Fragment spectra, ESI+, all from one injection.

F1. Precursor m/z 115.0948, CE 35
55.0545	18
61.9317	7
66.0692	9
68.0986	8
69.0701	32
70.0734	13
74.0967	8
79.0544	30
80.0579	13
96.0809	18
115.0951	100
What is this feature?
Tentatively Caprolactam, OC1=NCCCCC1 (C6H11NO, [M+H]+). What was isolated is the M+1 isotope of that ion. The spectrum may be mixed. Retention 4.0 min.

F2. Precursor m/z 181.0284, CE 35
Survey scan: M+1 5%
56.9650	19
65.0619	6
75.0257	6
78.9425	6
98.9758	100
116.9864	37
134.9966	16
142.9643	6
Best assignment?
Reads as inorganic or metal-containing ion. Retention 4.0 min.

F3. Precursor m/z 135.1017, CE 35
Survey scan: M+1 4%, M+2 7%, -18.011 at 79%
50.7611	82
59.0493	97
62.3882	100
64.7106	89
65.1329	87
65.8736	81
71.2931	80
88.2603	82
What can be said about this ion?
Ion formula C6H15O3+; adduct and structure open. A better scan would help confirm this. Much of the strong signal is not assigned to this ion. Retention 4.0 min.

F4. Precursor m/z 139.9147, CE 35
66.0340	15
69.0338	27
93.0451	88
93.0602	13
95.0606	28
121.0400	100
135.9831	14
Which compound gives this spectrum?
Unassigned. The spectrum may be mixed. Retention 4.0 min.

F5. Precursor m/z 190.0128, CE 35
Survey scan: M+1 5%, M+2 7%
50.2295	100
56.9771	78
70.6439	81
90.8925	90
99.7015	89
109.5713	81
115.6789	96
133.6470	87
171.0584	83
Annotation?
Ion formula C5H5KN5O+; adduct and structure open. This ion alone may not settle the call. Much of the strong signal is not assigned to this ion. Retention 4.0 min.

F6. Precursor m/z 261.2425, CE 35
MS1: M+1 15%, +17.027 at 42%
57.0702	34	C4H9+
59.0495	85	C3H7O+
71.0860	25	C5H11+
73.0067	4
85.1014	16	C6H13+
103.0757	33	C5H11O2+
111.9242	4
112.8961	100
116.9336	4
133.8571	4
150.1816	4
160.1699	4
195.7961	4
211.0987	5
236.9734	4
Best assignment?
C15H33O3+; most likely C15H32O3 as [M+H]+. No structure assigned. Class: Organooxygen compounds. Retention 4.0 min.
Possible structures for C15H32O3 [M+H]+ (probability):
  1-[2-(2-methoxyethoxy)ethoxy]decane, CCCCCCCCCCOCCOCCOC 0.45
  not listed 0.55

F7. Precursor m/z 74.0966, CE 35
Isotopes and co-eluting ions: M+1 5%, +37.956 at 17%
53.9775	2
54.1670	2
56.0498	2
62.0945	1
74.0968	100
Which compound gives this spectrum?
Tentative composition C4H12N+. Retention 4.0 min.

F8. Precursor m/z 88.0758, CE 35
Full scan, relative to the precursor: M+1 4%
60.0447	100	C2H6NO+
66.5617	5
70.0653	18	C4H8N+
88.0761	53	precursor
Which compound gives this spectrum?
C4H10NO+; most likely C4H9NO as [M+H]+. No structure assigned. Retention 4.1 min.
Possible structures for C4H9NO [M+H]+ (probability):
  N-ethylacetamide, CCNC(C)=O 0.27
  Butyramide, CCCC(N)=O 0.08
  not listed 0.65

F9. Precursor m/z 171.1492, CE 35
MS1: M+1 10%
55.0545	30	C4H7+
68.9845	14
72.0448	100	C3H6NO+
83.0858	18	C6H11+
89.0712	56	C3H9N2O+
96.9221	19
112.8960	56
150.1929	15
171.1495	54	precursor
Best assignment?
Tentatively 3-Cyclohexyl-1,1-dimethylurea, CN(C)C(=O)NC1CCCCC1 (C9H18N2O, [M+H]+). Retention 4.1 min.
Possible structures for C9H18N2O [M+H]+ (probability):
  3-Cyclohexyl-1,1-dimethylurea, CN(C)C(=O)NC1CCCCC1 0.59
  N,N,4,4,6-pentamethyl-5,6-dihydro-1,3-oxazin-2-amine, CC1CC(C)(C)N=C(N(C)C)O1 0.05
  not listed 0.36

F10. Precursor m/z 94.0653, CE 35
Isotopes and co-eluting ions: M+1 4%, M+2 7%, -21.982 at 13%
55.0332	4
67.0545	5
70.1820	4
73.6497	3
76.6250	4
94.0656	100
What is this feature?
Ion formula C6H8N+; adduct and structure open. A better scan would help confirm this. Retention 4.1 min.

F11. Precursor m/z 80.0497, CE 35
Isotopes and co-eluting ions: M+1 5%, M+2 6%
53.0389	7	C4H5+
63.9980	1
80.0499	100	precursor
Best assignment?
Ion formula C5H6N+; adduct and structure open. May be an in-source fragment. Retention 4.1 min.

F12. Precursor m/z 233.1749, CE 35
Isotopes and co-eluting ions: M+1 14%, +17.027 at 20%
50.5616	5
56.9657	5
57.0338	100	C3H5O+
59.0495	34	C3H7O+
59.4171	5
65.4150	6
78.2530	6
101.5194	6
122.6715	5
124.5376	7
164.6906	7
207.5286	6
Annotation?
Ion formula C12H25O4+; adduct and structure open. Retention 4.1 min.
Possible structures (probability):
  CC=COCC(C)OCC(C)OCC(C)O as [M+H]+ 0.04
  CC=COC(C)COCC(C)OCC(C)O as [M+H]+ (in silico) 0.04
  Tetrapropylene glycol, CC(O)COC(C)COC(C)COC(C)CO as [M+H-H2O]+ 0.04
  3-[3-(3-prop-2-enoxypropoxy)propoxy]propan-1-ol, C=CCOCCCOCCCOCCCO as [M+H]+ 0.03
  not listed 0.85

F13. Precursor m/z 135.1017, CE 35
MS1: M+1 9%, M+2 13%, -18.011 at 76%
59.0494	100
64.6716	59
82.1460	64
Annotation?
Ion formula C6H15O3+; adduct and structure open. A better scan would help confirm this. Much of the strong signal is not assigned to this ion. Retention 4.1 min.

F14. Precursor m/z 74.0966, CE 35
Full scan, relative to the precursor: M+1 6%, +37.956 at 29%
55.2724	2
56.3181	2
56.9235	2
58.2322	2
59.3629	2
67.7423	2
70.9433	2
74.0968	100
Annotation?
Tentative composition C4H12N+. A better scan would help confirm this. Retention 4.1 min.

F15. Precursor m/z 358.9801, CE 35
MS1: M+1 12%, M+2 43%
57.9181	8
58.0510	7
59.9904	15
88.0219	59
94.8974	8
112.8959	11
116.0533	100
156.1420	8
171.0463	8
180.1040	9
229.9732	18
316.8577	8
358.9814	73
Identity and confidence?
Likely aluminium adduct ion: AlC15H8O7S+. Retention 4.1 min.

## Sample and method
Organism or sample type: Vibrio cholerae
Instrument: Thermo Fusion Orbitrap
Sample metadata: material: bacterial cells; method: hilic pos; genotype: wild type; strain: N16961 background; sample source: Bacterial origin
Dataset: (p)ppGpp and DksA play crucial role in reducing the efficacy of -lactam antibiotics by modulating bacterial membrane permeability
